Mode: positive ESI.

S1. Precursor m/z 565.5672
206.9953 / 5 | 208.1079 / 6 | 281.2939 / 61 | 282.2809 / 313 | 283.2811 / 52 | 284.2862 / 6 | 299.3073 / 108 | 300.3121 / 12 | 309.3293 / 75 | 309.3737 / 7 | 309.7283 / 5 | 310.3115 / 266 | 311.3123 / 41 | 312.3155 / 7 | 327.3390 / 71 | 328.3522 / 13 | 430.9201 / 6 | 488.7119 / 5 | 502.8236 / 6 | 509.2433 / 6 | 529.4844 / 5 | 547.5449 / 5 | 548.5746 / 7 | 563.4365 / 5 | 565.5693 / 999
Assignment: Composition C36H73N2O2+; not identified further. A better scan would help confirm this. Eluted at 13.2 min.

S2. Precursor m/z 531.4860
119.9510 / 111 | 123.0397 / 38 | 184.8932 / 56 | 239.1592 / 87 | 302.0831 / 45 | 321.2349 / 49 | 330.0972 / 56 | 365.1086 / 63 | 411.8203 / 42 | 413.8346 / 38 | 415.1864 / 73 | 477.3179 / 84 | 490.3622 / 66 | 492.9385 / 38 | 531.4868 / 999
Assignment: Best ion formula, uncertain: C32H64N2NaO2+. Another ion of the same compound would help confirm this. Eluted at 13.3 min.

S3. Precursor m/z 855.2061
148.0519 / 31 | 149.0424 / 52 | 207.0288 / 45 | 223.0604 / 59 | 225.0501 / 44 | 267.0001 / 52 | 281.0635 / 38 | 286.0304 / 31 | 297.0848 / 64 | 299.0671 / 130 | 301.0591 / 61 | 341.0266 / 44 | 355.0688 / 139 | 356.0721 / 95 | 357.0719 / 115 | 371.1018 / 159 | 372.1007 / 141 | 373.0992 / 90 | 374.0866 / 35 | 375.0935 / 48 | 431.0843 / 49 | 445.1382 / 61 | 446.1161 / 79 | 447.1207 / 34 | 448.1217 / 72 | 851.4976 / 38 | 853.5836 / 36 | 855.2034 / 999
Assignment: Best ion formula, uncertain: C42H40NaO18+. A better scan would help confirm this. (p = 0.77). Eluted at 13.4 min.
Annotated peaks: 207.0288 = C10H7O5+; 223.0604 = C11H11O5+; 225.0501 = C12H10NaO3+; 355.0688 = C8H19O15+; 371.1018 = C25H16NaO2+; 375.0935 = C15H19O11+; 445.1382 = C28H22NaO4+; 855.2034 = precursor

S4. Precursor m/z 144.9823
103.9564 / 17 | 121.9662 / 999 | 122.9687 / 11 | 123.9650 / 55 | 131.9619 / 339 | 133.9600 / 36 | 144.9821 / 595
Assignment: Reads as inorganic or metal-containing ion. (p = 0.80). Eluted at 13.6 min.

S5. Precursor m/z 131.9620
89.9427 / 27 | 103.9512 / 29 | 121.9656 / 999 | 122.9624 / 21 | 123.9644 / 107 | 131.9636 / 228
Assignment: Reads as inorganic or metal-containing ion. A better scan would help confirm this. (p = 0.68). Eluted at 13.7 min.

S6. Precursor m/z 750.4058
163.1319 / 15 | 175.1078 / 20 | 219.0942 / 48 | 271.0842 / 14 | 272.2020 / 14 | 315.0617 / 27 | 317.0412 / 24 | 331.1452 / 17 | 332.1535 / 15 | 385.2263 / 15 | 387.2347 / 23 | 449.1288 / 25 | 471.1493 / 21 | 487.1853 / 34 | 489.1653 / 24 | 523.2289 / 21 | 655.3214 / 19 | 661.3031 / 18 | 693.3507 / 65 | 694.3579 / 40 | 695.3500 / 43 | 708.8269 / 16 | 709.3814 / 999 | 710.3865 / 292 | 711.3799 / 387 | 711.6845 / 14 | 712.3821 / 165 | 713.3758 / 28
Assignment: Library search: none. Ranked ion formulas (unconfirmed): C39H60NO13+ (93% of fragment height). Eluted at 13.8 min.

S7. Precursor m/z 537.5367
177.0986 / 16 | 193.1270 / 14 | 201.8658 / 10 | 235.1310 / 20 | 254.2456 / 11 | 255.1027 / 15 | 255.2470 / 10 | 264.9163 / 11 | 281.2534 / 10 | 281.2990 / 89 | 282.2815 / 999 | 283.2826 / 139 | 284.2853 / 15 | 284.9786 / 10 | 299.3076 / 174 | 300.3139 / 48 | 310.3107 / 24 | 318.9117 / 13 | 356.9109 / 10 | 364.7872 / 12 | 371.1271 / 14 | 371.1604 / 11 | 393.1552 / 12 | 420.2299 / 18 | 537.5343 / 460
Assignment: Composition C34H69N2O2+; not identified further. A better scan would help confirm this. Eluted at 14.2 min.

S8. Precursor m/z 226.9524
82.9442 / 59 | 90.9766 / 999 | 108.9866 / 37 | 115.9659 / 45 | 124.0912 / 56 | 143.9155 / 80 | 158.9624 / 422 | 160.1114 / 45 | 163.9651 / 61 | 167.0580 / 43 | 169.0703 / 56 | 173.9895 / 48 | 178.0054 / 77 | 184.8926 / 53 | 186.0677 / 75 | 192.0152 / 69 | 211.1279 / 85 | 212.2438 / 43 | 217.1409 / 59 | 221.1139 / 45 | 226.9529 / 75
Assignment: Reads as salt cluster ion (C3HO4F3Na3+). A better scan would help confirm this. (p = 0.95). Eluted at 14.5 min.

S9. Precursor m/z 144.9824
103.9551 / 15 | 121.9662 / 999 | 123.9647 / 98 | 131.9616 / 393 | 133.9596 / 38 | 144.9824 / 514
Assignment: Reads as inorganic or metal-containing ion. (p = 0.80). Eluted at 14.5 min.

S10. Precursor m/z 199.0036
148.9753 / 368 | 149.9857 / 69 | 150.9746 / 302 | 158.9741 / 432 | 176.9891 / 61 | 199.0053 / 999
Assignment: Reads as inorganic or metal-containing ion. (p = 0.80). Eluted at 14.6 min.

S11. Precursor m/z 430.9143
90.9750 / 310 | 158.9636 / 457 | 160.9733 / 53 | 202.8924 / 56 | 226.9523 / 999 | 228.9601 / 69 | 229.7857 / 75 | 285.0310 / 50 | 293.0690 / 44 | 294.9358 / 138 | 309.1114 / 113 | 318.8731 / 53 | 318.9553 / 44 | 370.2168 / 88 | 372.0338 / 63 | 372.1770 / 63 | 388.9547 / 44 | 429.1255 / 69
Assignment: Reads as inorganic or metal-containing ion. (p = 0.80). Eluted at 14.6 min.

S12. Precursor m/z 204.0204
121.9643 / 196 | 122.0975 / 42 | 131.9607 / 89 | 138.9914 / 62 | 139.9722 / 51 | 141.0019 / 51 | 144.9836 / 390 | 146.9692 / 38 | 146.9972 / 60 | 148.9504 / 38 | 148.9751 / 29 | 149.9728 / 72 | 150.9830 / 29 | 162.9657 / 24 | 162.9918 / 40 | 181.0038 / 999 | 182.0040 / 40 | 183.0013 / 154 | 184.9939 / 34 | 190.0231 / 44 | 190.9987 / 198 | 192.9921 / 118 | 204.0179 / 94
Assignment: Reads as iron adduct ion (FeC5H12N2O3+). (p = 0.84). Eluted at 14.6 min.

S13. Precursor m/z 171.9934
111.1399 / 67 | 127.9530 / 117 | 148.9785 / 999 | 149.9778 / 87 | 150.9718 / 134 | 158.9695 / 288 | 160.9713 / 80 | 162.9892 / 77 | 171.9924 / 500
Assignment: Reads as inorganic or metal-containing ion. (p = 0.80). Eluted at 14.6 min.

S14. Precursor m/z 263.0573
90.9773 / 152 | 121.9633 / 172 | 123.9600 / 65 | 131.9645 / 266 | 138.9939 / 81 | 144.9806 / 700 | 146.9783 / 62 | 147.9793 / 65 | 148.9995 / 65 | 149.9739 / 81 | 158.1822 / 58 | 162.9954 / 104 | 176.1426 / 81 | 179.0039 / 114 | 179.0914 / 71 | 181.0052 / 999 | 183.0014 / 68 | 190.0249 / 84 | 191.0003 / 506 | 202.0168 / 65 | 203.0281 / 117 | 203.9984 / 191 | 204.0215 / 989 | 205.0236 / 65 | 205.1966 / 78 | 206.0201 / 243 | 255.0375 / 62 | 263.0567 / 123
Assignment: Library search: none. Ranked ion formulas (unconfirmed): C10H13ClFN2O3+ (81% of fragment height). Eluted at 14.6 min.

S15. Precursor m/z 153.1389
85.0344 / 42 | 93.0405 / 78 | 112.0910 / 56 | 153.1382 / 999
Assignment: Best ion formula, uncertain: C9H17N2+. A better scan would help confirm this. Eluted at 14.6 min.

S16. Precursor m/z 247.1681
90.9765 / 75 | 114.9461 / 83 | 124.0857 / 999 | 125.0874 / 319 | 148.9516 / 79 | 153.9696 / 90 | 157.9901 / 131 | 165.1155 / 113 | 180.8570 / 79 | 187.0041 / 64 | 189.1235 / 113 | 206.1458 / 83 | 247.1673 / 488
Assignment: Composition C12H19N6+; not identified further. A better scan would help confirm this. (p = 0.94). Eluted at 14.6 min.
Annotated peaks: 124.0857 = C6H10N3+; 247.1673 = precursor

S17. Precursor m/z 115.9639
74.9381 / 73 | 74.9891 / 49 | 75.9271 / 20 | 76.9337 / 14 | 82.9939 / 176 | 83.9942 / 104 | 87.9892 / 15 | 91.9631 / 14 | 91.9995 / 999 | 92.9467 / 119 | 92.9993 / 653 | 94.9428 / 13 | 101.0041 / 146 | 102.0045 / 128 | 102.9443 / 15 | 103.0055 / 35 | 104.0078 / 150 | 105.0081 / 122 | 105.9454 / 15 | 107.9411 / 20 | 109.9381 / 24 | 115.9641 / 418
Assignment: Reads as inorganic or metal-containing ion. A better scan would help confirm this. (p = 0.78). Eluted at 14.7 min.

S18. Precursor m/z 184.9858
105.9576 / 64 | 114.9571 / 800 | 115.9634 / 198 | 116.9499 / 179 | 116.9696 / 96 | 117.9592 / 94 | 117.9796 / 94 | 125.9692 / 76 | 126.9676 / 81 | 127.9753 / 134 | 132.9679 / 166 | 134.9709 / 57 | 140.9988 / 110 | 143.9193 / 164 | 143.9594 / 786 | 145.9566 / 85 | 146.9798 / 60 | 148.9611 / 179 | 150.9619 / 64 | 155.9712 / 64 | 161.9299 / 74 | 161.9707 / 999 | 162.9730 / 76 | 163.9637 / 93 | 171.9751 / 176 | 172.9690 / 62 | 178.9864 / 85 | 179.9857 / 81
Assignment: Reads as inorganic or metal-containing ion. (p = 0.80). Eluted at 14.7 min.

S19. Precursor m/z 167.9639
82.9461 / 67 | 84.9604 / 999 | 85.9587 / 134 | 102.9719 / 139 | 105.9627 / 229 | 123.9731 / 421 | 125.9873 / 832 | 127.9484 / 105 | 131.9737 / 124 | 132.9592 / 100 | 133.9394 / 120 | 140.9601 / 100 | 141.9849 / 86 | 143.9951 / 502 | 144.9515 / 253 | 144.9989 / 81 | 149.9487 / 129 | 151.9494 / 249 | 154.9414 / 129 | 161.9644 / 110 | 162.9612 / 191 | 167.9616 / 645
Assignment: Reads as inorganic or metal-containing ion. (p = 0.80). Eluted at 14.7 min.

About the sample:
Organism or sample type: Citrus sinensis
Mass spectrometer: maXis 4G
Sample: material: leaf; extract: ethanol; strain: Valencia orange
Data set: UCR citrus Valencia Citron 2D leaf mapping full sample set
